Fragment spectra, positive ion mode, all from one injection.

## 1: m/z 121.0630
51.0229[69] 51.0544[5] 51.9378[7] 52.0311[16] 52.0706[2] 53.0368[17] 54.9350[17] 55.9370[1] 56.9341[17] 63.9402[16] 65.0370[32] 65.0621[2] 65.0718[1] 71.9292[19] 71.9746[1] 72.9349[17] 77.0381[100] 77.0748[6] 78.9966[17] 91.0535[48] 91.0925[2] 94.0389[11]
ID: The ion is C8H9O+. This scan alone may not settle the call. Elutes at 405 s.
Annotated peaks: 91.0535: C7H7+ | 77.0381: C6H5+ | 65.0370: C5H5+ | 51.0229: C4H3+

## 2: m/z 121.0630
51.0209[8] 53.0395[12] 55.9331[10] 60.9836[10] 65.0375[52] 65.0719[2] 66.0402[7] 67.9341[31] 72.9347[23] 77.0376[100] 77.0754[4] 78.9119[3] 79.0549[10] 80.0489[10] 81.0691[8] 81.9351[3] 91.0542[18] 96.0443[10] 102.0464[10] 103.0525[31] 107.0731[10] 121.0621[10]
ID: The ion is C8H9O+. This scan alone may not settle the call. Elutes at 409 s.
Annotated peaks: 103.0525: C8H7+ | 91.0542: C7H7+ | 77.0376: C6H5+ | 65.0375: C5H5+

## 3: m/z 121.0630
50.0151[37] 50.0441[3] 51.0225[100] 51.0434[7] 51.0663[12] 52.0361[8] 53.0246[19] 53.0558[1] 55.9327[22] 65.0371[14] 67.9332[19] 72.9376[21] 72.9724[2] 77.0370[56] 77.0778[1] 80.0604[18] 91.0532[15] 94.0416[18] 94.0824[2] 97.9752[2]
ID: Ion formula probably C8H9O+. Elutes at 409 s.
Annotated peaks: 91.0532: C7H7+ | 77.0370: C6H5+ | 65.0371: C5H5+ | 51.0225: C4H3+ | 50.0151: C4H2+•

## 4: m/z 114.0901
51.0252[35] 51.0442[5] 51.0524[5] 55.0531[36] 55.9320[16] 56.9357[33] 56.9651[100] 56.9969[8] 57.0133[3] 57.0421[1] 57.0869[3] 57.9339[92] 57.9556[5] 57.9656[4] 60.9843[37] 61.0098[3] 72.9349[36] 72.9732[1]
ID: Reads as inorganic or metal-containing ion. Elutes at 417 s.

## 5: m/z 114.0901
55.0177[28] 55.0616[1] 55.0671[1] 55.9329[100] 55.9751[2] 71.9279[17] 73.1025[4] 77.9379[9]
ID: Ion formula probably C6H12NO+. This scan alone may not settle the call. Much of the strong signal is not assigned to this ion. Elutes at 422 s.

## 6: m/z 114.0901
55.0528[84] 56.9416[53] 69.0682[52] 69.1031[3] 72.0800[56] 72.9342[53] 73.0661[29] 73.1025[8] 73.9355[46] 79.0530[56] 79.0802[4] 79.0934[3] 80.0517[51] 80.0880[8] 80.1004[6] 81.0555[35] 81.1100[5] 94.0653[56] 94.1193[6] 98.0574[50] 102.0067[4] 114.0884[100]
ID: Formula candidates: C6H12NO+ (score 0.30, explains 37%). Losses from the precursor: H2O + NH3 to 79.0530, C2H2O to 72.0800, CH3NO to 69.0682. Small ions: 72.0800 C4H10N+, 69.0682 C5H9+, 55.0528 C4H7+. Elutes at 422 s.

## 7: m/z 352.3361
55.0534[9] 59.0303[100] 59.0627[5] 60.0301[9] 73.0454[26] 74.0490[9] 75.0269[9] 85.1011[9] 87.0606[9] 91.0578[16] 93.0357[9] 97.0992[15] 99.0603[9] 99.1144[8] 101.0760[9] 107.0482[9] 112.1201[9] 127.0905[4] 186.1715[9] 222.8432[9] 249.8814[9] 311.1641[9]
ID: Small ions: 85.1011 C6H13+, 55.0534 C4H7+. Elutes at 408 s.

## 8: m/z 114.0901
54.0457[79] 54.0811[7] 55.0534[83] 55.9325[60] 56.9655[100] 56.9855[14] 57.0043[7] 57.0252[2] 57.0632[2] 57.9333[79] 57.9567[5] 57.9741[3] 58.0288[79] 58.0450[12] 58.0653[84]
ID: Ion formula probably C6H12NO+. Elutes at 407 s.
Ranked candidates for C6H11NO [M+H]+: 3-amino-4-methylpenta-2,4-dien-2-ol, C=C(C)C(N)=C(C)O: 0.11 | 1,4,4-trimethylazetidin-2-one, CN1C(=O)CC1(C)C: 0.05 | 1,3,3-trimethylazetidin-2-one, CN1CC(C)(C)C1=O: 0.04 | something else: 0.80
Annotated peaks: 58.0653: C3H8N+ | 58.0288: C2H4NO+ | 55.0534: C4H7+

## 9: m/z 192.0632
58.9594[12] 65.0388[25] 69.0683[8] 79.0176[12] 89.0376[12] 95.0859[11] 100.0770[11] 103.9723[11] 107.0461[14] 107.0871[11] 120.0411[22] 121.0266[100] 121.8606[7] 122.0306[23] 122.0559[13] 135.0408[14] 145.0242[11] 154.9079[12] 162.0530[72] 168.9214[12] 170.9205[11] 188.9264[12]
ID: Ion C10H10NO3+, likely [M+H]+ of C10H9NO3; structure open. This scan alone may not settle the call. Elutes at 419 s.
Annotated peaks: 162.0530: C9H8NO2+ | 121.0266: C7H5O2+ | 89.0376: C7H5+ | 79.0176: C5H3O+ | 65.0388: C5H5+

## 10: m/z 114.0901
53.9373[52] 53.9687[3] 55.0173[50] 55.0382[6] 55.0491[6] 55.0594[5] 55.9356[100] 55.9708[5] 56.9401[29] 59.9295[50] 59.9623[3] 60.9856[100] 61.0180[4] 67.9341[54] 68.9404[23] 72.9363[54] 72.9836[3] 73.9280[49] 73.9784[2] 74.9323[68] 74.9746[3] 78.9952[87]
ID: The ion is C6H12NO+. This scan alone may not settle the call. Much of the strong signal is not assigned to this ion. Elutes at 412 s.

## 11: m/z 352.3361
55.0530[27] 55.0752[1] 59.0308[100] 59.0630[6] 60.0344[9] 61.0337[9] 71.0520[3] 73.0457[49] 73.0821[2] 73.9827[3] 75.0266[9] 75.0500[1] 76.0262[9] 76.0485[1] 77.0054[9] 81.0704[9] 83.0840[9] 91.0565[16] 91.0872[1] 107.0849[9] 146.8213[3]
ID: Small ions: 107.0849 C8H11+, 83.0840 C6H11+, 55.0530 C4H7+. Elutes at 398 s.

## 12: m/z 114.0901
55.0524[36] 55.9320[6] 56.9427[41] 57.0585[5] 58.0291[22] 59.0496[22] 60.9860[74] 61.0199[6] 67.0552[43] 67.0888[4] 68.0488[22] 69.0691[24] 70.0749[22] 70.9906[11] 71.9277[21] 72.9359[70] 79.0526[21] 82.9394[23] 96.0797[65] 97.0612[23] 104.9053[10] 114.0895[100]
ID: Ion C6H12NO+, likely [M+H]+ of C6H11NO; structure open. Elutes at 411 s.

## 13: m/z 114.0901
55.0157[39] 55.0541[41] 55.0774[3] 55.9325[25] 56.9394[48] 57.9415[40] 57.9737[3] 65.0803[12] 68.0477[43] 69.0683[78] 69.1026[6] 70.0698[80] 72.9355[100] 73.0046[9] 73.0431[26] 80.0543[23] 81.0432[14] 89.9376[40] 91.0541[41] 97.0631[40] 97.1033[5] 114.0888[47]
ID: Ion formula probably C6H12NO+. Much of the strong signal is not assigned to this ion. Elutes at 402 s.

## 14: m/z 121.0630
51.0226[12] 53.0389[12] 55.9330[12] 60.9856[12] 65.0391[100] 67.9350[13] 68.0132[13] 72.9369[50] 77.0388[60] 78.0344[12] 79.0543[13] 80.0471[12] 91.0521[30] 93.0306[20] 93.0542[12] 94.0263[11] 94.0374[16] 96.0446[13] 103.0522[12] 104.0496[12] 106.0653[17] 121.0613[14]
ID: Ion formula probably C8H9O+. This scan alone may not settle the call. Elutes at 413 s.

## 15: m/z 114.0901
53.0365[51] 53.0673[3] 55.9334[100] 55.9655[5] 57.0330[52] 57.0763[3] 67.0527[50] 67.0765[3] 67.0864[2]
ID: The ion is C6H12NO+. Much of the strong signal is not assigned to this ion. Elutes at 402 s.

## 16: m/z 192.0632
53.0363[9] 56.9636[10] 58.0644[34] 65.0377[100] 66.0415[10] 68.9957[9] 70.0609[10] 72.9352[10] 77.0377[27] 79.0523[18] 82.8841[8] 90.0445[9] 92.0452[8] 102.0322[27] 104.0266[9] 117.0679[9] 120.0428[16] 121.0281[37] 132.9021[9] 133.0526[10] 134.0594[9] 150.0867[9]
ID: Ion C10H10NO3+, likely [M+H]+ of C10H9NO3; structure open. This scan alone may not settle the call. Elutes at 400 s.
Annotated peaks: 134.0594: C8H8NO+ | 121.0281: C7H5O2+ | 120.0428: C7H6NO+ | 117.0679: C9H9+ | 102.0322: C7H4N+ | 77.0377: C6H5+ | 68.9957: C3HO2+ | 65.0377: C5H5+

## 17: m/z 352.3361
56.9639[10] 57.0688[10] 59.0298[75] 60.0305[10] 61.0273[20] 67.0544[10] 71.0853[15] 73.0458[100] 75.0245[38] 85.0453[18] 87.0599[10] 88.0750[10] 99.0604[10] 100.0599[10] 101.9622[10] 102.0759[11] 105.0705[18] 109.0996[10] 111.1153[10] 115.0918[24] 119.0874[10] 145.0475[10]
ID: Small ions: 111.1153 C8H15+, 109.0996 C8H13+, 88.0750 C4H10NO+, 71.0853 C5H11+, 67.0544 C5H7+, 61.0273 C2H5O2+, 57.0688 C4H9+. Elutes at 403 s.

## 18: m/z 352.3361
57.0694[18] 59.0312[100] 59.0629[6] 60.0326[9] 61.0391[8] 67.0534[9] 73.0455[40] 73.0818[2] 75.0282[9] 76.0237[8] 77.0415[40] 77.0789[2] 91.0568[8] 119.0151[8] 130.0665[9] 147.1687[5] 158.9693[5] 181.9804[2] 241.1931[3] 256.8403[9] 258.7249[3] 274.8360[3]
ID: Small ions: 67.0534 C5H7+, 57.0694 C4H9+. Elutes at 418 s.

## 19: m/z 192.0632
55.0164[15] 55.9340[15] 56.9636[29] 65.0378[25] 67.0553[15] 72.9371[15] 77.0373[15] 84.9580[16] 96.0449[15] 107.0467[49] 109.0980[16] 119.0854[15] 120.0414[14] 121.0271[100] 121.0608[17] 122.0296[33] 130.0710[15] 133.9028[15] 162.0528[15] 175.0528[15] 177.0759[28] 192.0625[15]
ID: Ion formula probably C10H10NO3+. This scan alone may not settle the call. Much of the strong signal is not assigned to this ion. Elutes at 399 s.

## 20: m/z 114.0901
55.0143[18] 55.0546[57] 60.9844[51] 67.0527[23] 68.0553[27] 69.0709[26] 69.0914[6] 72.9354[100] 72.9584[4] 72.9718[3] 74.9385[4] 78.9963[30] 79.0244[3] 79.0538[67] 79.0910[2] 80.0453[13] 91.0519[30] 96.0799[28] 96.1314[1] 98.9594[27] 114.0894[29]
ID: Ion C6H12NO+, likely [M+H]+ of C6H11NO; structure open. Much of the strong signal is not assigned to this ion. Elutes at 416 s.

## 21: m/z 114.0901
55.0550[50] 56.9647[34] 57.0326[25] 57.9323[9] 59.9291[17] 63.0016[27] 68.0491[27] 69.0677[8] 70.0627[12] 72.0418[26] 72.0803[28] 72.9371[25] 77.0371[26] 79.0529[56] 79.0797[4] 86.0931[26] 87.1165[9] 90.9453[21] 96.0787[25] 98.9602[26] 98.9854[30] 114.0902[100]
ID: Ion C6H12NO+, likely [M+H]+ of C6H11NO; structure open. Elutes at 407 s.

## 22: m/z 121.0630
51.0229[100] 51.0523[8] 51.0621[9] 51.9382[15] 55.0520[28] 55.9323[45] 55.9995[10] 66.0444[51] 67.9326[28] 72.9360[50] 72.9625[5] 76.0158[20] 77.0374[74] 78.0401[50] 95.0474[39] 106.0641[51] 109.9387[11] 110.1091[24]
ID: Ion formula probably C8H9O+. This scan alone may not settle the call. Much of the strong signal is not assigned to this ion. Elutes at 414 s.

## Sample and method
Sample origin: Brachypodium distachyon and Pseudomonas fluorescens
Acquired on: 6520 Quadrupole Time-of-Flight LC/MS
This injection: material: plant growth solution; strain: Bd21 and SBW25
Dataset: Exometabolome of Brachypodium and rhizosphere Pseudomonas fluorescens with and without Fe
